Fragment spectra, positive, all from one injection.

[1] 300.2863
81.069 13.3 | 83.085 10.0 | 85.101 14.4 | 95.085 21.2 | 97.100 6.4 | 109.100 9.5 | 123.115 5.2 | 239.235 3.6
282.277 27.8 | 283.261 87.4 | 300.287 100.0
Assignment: Likely Palmitoylethanolamide, CCCCCCCCCCCCCCCC(=O)NCCO or a close isomer (C18H37NO2, [M+H]+). Retention 5.9 min.
Structure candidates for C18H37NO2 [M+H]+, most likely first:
- Palmitoylethanolamide, CCCCCCCCCCCCCCCC(=O)NCCO: 0.76
- 2-aminoethyl hexadecanoate, CCCCCCCCCCCCCCCC(=O)OCCN: 0.04
- not listed: 0.20
Annotated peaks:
- 300.287 C18H38NO2+ precursor
- 283.261 C18H35O2+ (NH3 lost)
- 282.277 C18H36NO+ (H2O lost)
- 239.235 C16H31O+ (C2H7NO lost)
- 123.115 C9H15+ (C9H23NO2 lost)
- 109.100 C8H13+ (C10H25NO2 lost)
- 97.100 C7H13+
- 95.085 C7H11+
- 85.101 C6H13+
- 83.085 C6H11+
- 81.069 C6H9+

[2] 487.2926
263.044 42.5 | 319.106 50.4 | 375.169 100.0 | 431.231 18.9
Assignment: Tentatively CC(C)(C)c1cc2c(c(C(C)(C)C)c1)OP(=O)(O)Oc1c(cc(C(C)(C)C)cc1C(C)(C)C)C2 (C29H43O4P, [M+H]+). Retention 6.1 min.
Structure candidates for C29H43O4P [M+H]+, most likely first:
- CC(C)(C)c1cc2c(c(C(C)(C)C)c1)OP(=O)(O)Oc1c(cc(C(C)(C)C)cc1C(C)(C)C)C2: 0.54
- CC(C)(C)c1ccc2c(C(C)(C)C)c1Cc1c(C(C)(C)C)ccc(c1C(C)(C)C)OP(=O)(O)O2: 0.04
- COP1(=O)Oc2c(cc(C(C)(C)C)cc2C(C)(C)C)-c2cc(C(C)(C)C)cc(C(C)(C)C)c2O1: 0.04
- CC(C)(C)c1cc2c(c(C(C)(C)C)c1)Cc1c(cc(C(C)(C)C)cc1C(C)(C)C)OP(=O)(O)O2: 0.04
- not listed: 0.34
Annotated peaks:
- 431.231 C25H36O4P+ (C4H8 lost)
- 375.169 C21H28O4P+ (C8H16 lost)
- 319.106 C17H20O4P+ (C12H24 lost)
- 263.044 C13H12O4P+

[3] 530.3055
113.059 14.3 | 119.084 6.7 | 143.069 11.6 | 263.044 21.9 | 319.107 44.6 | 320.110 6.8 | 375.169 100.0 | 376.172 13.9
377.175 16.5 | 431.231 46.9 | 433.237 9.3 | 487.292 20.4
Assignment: Ion formula probably C30H44NO7+. This ion alone may not settle the call. Retention 5.9 min.

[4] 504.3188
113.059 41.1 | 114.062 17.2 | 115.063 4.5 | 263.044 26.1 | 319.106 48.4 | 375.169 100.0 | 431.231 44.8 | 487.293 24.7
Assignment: Tentatively CC(C)(C)c1cc2c(c(C(C)(C)C)c1)OP(=O)(O)Oc1c(cc(C(C)(C)C)cc1C(C)(C)C)C2 (C29H43O4P, [M+NH4]+). Retention 5.9 min.
Structure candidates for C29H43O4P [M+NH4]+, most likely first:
- CC(C)(C)c1cc2c(c(C(C)(C)C)c1)OP(=O)(O)Oc1c(cc(C(C)(C)C)cc1C(C)(C)C)C2: 0.61
- not listed: 0.39
Annotated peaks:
- 487.293 C29H44O4P+ (NH3 lost)
- 431.231 C25H36O4P+ (C4H11N lost)
- 375.169 C21H28O4P+ (C8H19N lost)
- 319.106 C17H20O4P+ (C12H27N lost)
- 263.044 C13H12O4P+

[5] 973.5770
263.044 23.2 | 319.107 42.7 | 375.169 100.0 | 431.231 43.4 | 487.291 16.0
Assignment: Ion formula probably C58H87O8P2+. Retention 6.0 min.
Structure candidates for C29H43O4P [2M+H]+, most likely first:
- CC(C)(C)c1cc2c(c(C(C)(C)C)c1)OP(=O)(O)Oc1c(cc(C(C)(C)C)cc1C(C)(C)C)C2: 0.30
- not listed: 0.70
Annotated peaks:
- 431.231 C25H36O4P+
- 375.169 C21H28O4P+
- 319.107 C17H20O4P+
- 263.044 C13H12O4P+

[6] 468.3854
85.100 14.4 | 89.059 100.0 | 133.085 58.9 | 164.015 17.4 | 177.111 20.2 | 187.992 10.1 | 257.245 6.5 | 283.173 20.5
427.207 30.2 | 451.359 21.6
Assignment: Ion C24H54NO7+, likely [M+NH4]+ of C24H50O7; structure open. Retention 5.8 min.
Structure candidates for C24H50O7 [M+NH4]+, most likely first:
- Hexaethylene glycol monododecyl ether, CCCCCCCCCCCCOCCOCCOCCOCCOCCOCCO: 0.38
- CCCCCCCCCCC(C)OCCOCCOCCOCCOCCOCCO (in silico): 0.05
- not listed: 0.57
Annotated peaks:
- 451.359 C24H51O7+ (NH3 lost)
- 283.173 C12H27O7+ (C12H27N lost)
- 257.245 C16H33O2+
- 85.100 C6H13+

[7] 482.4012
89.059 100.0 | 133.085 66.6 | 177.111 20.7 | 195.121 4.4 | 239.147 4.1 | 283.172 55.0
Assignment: Ion C25H56NO7+, likely [M+NH4]+ of C25H52O7; structure open. Retention 6.0 min.
Structure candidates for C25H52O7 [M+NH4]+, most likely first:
- CCCCCCCCCCCCCOCCOCCOCCOCCOCCOCCO: 0.27
- CCCCCCCCCCCC(C)OCCOCCOCCOCCOCCOCCO (in silico): 0.08
- not listed: 0.65
Annotated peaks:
- 283.172 C12H27O7+ (C13H29N lost)
- 239.147 C10H23O6+
- 195.121 C8H19O5+

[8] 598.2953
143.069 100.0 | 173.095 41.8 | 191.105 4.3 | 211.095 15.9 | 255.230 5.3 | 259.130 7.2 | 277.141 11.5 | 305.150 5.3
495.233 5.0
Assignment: Tentatively C=C(C)C(=O)OCC(O)COc1ccc(C(C)(C)c2ccc(OCC(COC(=O)C(=C)C)OC(=O)C(=C)C)cc2)cc1 (C33H40O9, [M+NH4]+). Retention 6.0 min.
Structure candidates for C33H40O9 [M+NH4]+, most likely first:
- C=C(C)C(=O)OCC(O)COc1ccc(C(C)(C)c2ccc(OCC(COC(=O)C(=C)C)OC(=O)C(=C)C)cc2)cc1: 0.70
- C=C(C)OC(=O)CC(O)COc1ccc(C(C)(C)c2ccc(OCC(COC(=O)C(=C)C)OC(=O)C(=C)C)cc2)cc1: 0.05
- not listed: 0.25
Annotated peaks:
- 495.233 C29H35O7+ (C4H9NO2 lost)
- 305.150 C21H21O2+
- 277.141 C16H21O4+
- 259.130 C16H19O3+
- 255.230 C16H31O2+
- 211.095 C11H15O4+
- 191.105 C12H15O2+
- 173.095 C12H13O+
- 143.069 C7H11O3+

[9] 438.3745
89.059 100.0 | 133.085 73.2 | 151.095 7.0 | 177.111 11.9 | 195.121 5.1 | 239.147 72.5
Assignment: Ion C23H52NO6+, likely [M+NH4]+ of C23H48O6; structure open. Likely class: Organooxygen compounds. Retention 6.0 min.
Structure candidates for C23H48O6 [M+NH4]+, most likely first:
- 2-[2-[2-[2-(2-tridecoxyethoxy)ethoxy]ethoxy]ethoxy]ethanol, CCCCCCCCCCCCCOCCOCCOCCOCCOCCO: 0.20
- CCCCCCCCCCCC(C)OCCOCCOCCOCCOCCO (in silico): 0.11
- not listed: 0.69
Annotated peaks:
- 239.147 C10H23O6+ (C13H29N lost)
- 195.121 C8H19O5+
- 151.095 C6H15O4+

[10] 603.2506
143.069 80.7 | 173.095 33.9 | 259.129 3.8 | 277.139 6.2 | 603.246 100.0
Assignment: Tentative formulas, best first: C33H40NaO9+ (score 0.57, explains 95%). If right, neutral C33H40O9, [M+Na]+. Under C33H40NaO9+: fragments: 277.139 C14H22NaO4+, 259.129 C14H20NaO3+, 173.095 C12H13O+, 143.069 C7H11O3+. Retention 6.0 min.

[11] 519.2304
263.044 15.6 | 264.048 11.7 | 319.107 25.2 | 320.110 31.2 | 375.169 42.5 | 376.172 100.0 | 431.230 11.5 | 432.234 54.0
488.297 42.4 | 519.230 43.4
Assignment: Composition C29H36NaO7+; not identified further. This ion alone may not settle the call. Much of the strong signal is not assigned to this ion. Retention 6.1 min.

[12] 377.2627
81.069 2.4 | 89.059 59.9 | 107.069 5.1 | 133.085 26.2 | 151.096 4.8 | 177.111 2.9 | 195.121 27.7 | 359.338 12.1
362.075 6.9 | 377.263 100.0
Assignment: Likely the lipid MG 18:2 (C21H38O4, [M+Na]+). This ion alone may not settle the call. Retention 6.0 min.
Annotated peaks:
- 377.263 C21H38NaO4+ precursor
- 151.096 C6H15O4+
- 107.069 C4H11O3+
- 81.069 C6H9+

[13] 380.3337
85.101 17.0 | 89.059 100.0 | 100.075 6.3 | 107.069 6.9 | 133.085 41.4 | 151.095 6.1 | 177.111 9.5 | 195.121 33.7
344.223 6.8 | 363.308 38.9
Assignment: Likely 3,6,9,12-Tetraoxatetracosan-1-ol, CCCCCCCCCCCCOCCOCCOCCOCCO or a close isomer (C20H42O5, [M+NH4]+). Retention 5.8 min.
Structure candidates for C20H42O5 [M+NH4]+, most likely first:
- 3,6,9,12-Tetraoxatetracosan-1-ol, CCCCCCCCCCCCOCCOCCOCCOCCO: 0.83
- 2-[2-[2-[2-(3-methylundecoxy)ethoxy]ethoxy]ethoxy]ethanol, CCCCCCCCC(C)CCOCCOCCOCCOCCO: 0.06
- not listed: 0.11
Annotated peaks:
- 363.308 C20H43O5+ (NH3 lost)
- 195.121 C8H19O5+ (C12H27N lost)
- 151.095 C6H15O4+
- 107.069 C4H11O3+
- 85.101 C6H13+

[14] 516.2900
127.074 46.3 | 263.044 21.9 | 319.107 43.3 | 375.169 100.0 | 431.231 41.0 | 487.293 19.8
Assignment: Ion formula probably C29H42NO7+. A better scan would help confirm this. Retention 5.9 min.

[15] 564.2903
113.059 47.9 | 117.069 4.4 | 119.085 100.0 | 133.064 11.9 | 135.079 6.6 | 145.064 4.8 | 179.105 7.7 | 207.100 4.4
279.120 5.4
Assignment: Ion formula probably C31H43NNaO7+. This ion alone may not settle the call. Retention 6.0 min.
Annotated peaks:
- 279.120 C15H19O5+
- 207.100 C12H15O3+
- 179.105 C11H15O2+
- 145.064 C10H9O+
- 135.079 C9H11O+
- 133.064 C9H9O+
- 119.085 C9H11+
- 117.069 C9H9+
- 113.059 C6H9O2+

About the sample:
Source: Homo sapiens
Instrument: Q Exactive
Study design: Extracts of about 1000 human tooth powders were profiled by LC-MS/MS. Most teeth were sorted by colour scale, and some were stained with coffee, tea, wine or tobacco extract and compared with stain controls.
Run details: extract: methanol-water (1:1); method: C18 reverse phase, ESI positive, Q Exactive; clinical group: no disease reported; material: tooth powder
Study: phase2 1000 teeth
